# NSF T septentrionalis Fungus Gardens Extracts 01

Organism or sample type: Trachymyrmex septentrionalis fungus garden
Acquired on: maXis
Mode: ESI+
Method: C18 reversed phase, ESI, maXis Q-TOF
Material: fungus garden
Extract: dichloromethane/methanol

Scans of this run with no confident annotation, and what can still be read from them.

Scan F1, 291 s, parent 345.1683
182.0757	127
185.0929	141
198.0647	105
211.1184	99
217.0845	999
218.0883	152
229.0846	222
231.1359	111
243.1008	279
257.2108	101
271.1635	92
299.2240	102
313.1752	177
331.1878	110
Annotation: Ion formula C20H25O5+; adduct and structure open. A better scan would help confirm this.

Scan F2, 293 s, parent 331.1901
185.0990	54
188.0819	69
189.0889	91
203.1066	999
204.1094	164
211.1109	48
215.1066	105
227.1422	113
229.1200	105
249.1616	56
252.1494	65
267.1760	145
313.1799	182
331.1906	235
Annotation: Likely 15-Hydroxy-7-oxodehydroabietic acid, CC(C)(O)c1ccc2c(c1)C(=O)CC1C(C)(C(=O)O)CCCC21C or a close isomer (C20H26O4, [M+H]+). Likely class: Prenol lipids.
Ranked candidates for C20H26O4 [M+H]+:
  15-Hydroxy-7-oxodehydroabietic acid, CC(C)(O)c1ccc2c(c1)C(=O)CC1C(C)(C(=O)O)CCCC21C, p=27%
  other, p=73%
Assigned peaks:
  m/z 331.1906 C20H27O4+ precursor
  m/z 313.1799 C20H25O3+
  m/z 227.1422 C16H19O+
  m/z 215.1066 C14H15O2+
  m/z 211.1109 C15H15O+
  m/z 203.1066 C13H15O2+

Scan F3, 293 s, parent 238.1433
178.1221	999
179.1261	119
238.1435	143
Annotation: Best ion formula, uncertain: C13H20NO3+.
Assigned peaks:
  m/z 238.1435 C13H20NO3+ precursor
  m/z 178.1221 C11H16NO+

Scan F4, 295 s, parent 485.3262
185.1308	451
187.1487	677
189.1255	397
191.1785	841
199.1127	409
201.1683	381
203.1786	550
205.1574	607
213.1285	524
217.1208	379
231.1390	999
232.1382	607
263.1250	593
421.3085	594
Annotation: Ion formula C30H45O5+; adduct and structure open.

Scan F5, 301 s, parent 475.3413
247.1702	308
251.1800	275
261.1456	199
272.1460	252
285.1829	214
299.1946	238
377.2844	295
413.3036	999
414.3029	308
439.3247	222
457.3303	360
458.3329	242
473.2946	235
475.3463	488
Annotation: Ion formula C29H47O5+; adduct and structure open. Much of the strong signal is not assigned to this ion.

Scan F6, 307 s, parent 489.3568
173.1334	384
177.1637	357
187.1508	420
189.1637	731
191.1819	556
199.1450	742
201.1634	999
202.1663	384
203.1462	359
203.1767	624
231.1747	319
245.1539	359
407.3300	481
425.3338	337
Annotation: Ion formula C30H49O5+; adduct and structure open.

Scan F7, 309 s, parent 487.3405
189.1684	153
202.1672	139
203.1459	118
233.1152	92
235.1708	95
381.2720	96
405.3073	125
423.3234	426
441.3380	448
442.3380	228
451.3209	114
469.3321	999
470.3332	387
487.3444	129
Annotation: Likely formula C30H46O5 ([M+H]+, ion C30H47O5+).
Assigned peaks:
  m/z 487.3444 C30H47O5+ precursor
  m/z 469.3321 C30H45O4+
  m/z 451.3209 C30H43O3+
  m/z 441.3380 C29H45O3+
  m/z 423.3234 C29H43O2+

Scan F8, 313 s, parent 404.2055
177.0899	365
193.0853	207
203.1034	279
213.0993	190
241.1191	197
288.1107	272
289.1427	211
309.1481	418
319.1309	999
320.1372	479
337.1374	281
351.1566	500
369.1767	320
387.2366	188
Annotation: Best ion formula, uncertain: C22H30NO6+.

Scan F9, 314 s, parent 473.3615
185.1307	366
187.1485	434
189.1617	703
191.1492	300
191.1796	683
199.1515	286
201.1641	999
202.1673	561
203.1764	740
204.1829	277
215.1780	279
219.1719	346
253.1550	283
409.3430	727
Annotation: Ion formula C30H49O4+; adduct and structure open. Much of the strong signal is not assigned to this ion.

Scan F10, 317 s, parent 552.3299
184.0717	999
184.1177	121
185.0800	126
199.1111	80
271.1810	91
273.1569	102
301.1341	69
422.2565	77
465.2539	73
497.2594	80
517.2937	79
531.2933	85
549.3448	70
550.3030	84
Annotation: Best ion formula, uncertain: C26H51NO9P+. A better scan would help confirm this.

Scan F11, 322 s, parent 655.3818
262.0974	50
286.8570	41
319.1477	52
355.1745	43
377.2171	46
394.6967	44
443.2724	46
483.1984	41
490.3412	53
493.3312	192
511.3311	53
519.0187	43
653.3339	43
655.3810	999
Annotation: Best ion formula, uncertain: C36H56NaO9+.

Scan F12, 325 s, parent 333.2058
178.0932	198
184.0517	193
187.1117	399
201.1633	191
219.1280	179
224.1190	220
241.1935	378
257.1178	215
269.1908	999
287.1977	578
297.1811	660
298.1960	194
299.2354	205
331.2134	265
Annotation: Likely formula C20H28O4 ([M+H]+, ion C20H29O4+).

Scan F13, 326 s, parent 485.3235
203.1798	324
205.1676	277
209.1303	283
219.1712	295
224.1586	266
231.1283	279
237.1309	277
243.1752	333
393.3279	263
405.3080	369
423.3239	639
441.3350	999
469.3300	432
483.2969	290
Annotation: Best ion formula, uncertain: C30H45O5+. A better scan would help confirm this. Much of the strong signal is not assigned to this ion.

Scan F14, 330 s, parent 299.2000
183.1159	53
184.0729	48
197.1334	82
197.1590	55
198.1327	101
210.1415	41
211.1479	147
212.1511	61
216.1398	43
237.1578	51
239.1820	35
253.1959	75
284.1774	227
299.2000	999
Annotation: Ion formula C20H27O2+; adduct and structure open.

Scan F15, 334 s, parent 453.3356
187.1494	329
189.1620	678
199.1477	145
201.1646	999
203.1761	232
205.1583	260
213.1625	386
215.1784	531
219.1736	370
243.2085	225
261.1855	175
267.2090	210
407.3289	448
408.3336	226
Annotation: Ion formula C30H45O3+; adduct and structure open. A better scan would help confirm this.

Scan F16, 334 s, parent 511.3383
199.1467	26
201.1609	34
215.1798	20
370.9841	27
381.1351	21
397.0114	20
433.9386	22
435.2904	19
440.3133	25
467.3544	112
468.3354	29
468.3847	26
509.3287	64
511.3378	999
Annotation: Best ion formula, uncertain: C30H48NaO5+.

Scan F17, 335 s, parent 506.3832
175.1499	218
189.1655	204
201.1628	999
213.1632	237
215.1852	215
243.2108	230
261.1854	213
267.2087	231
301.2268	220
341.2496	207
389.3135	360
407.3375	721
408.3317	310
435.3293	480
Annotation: Ion formula C30H52NO5+; adduct and structure open.

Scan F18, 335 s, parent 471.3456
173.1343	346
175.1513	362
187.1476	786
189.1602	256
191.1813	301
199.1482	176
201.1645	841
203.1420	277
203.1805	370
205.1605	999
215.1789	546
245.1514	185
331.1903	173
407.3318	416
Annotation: Ion formula C30H47O4+; adduct and structure open.

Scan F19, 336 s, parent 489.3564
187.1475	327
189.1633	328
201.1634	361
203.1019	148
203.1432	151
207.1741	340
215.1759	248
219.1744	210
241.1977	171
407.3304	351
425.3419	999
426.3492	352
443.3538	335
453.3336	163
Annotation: Likely Asiatic Acid, CC1CCC2(C(=O)O)CCC3(C)C(=CCC4C5(C)CC(O)C(O)C(C)(CO)C5CCC43C)C2C1C or a close isomer (C30H48O5, [M+H]+).
Ranked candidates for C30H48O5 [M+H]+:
  Asiatic Acid, CC1CCC2(C(=O)O)CCC3(C)C(=CCC4C5(C)CC(O)C(O)C(C)(CO)C5CCC43C)C2C1C, p=29%
  euscaphic acid, CC1CCC2(C(=O)O)CCC3(C)C(=CCC4C5(C)CC(O)C(O)C(C)(C)C5CCC43C)C2C1(C)O, p=15%
  bayogenin, CC1(C)CCC2(C(=O)O)CCC3(C)C(=CCC4C5(C)CC(O)C(O)C(C)(CO)C5CCC43C)C2C1, p=8%
  acacic acid, CC1(C)CC2C3=CCC4C5(C)CCC(O)C(C)(C)C5CCC4(C)C3(C)CC(O)C2(C(=O)O)CC1O, p=6%
  CC1CCC2(C(=O)O)CCC3(C)C(=CCC4C5(C)C(O)C(O)C(O)C(C)(C)C5CCC43C)C2C1C, p=6%
  other, p=36%
Assigned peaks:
  m/z 426.3492 C29H46O2+•
  m/z 425.3419 C29H45O2+
  m/z 407.3304 C29H43O+
  m/z 219.1744 C15H23O+
  m/z 207.1741 C14H23O+
  m/z 203.1432 C14H19O+
  m/z 201.1634 C15H21+
  m/z 189.1633 C14H21+
  m/z 187.1475 C14H19+

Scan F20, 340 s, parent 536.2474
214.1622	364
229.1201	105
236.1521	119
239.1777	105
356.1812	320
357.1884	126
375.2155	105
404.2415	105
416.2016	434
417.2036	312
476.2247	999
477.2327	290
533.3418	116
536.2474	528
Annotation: Best ion formula, uncertain: C25H39NNaO10+. A better scan would help confirm this.
Assigned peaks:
  m/z 536.2474 C25H39NNaO10+ precursor
  m/z 477.2327 C23H36NNaO8+•
  m/z 476.2247 C23H35NNaO8+
  m/z 357.1884 C16H30NaO7+
  m/z 356.1812 C19H27NNaO4+
  m/z 229.1201 C13H18NaO2+

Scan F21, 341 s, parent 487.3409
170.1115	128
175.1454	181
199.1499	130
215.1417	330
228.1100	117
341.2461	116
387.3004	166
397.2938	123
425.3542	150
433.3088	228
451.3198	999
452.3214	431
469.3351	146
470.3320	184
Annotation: Ion formula C30H47O5+; adduct and structure open.

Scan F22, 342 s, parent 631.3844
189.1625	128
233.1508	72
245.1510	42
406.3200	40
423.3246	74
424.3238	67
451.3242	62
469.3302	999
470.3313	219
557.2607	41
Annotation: Best ion formula, uncertain: C36H55O9+. A better scan would help confirm this.
Assigned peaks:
  m/z 469.3302 C30H45O4+
  m/z 451.3242 C23H47O8+
  m/z 423.3246 C29H43O2+

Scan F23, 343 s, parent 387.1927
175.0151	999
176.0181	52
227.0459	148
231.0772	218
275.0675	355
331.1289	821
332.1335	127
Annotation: Best ion formula, uncertain: C19H32O6P+.
Ranked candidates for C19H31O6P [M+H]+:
  CC(C)(C)c1ccc(OP2(=O)OCC(CO)(CO)CO2)c(C(C)(C)C)c1 (in silico), p=18%
  other, p=82%
Assigned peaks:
  m/z 331.1289 C15H24O6P+
  m/z 275.0675 C11H16O6P+
  m/z 231.0772 C10H16O4P+
  m/z 227.0459 C10H12O4P+
  m/z 175.0151 C6H8O4P+

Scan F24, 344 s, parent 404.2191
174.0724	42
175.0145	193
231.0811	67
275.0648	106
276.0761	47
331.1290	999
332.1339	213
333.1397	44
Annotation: Likely metal adduct ion.

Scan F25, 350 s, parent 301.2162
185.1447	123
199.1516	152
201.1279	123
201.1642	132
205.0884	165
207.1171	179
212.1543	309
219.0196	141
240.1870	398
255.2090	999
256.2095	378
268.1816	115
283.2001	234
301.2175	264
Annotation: Ion formula C20H29O2+; adduct and structure open. A better scan would help confirm this.

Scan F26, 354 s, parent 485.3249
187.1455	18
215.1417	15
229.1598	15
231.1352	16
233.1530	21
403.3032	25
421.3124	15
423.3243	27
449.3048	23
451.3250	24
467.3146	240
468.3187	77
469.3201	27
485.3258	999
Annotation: Likely formula C30H44O5 ([M+H]+, ion C30H45O5+).
Assigned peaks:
  m/z 485.3258 C30H45O5+ precursor
  m/z 467.3146 C30H43O4+
  m/z 449.3048 C30H41O3+
  m/z 423.3243 C29H43O2+
  m/z 233.1530 C15H21O2+

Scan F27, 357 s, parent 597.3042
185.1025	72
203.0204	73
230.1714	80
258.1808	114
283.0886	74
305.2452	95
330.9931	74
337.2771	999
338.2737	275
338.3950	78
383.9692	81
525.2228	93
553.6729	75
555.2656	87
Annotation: Best ion formula, uncertain: C27H50O12P+. A better scan would help confirm this.

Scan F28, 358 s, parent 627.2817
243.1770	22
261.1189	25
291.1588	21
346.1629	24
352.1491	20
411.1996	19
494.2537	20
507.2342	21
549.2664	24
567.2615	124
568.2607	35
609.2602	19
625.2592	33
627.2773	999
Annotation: Best ion formula, uncertain: C35H39N4O7+. A better scan would help confirm this.
Ranked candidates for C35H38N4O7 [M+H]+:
  CCC1c2cc3[nH]c4c(c3C)C(=O)C(O)(C(=O)OC)c4c3nc(cc4[nH]c(cc(n2)C1C)c(C(C)=O)c4C)C(C)C3CCC(=O)O, p=11%
  other, p=89%
Assigned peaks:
  m/z 627.2773 C35H39N4O7+ precursor
  m/z 567.2615 C33H35N4O5+
  m/z 507.2342 C28H33N3O6+•
  m/z 494.2537 C29H36NO6+
  m/z 352.1491 C16H22N3O6+
  m/z 261.1189 C9H17N4O5+

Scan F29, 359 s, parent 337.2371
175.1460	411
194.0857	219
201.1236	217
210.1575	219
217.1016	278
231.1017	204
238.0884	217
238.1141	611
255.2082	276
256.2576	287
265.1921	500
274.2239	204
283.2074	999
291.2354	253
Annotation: Best ion formula, uncertain: C20H33O4+. Much of the strong signal is not assigned to this ion.
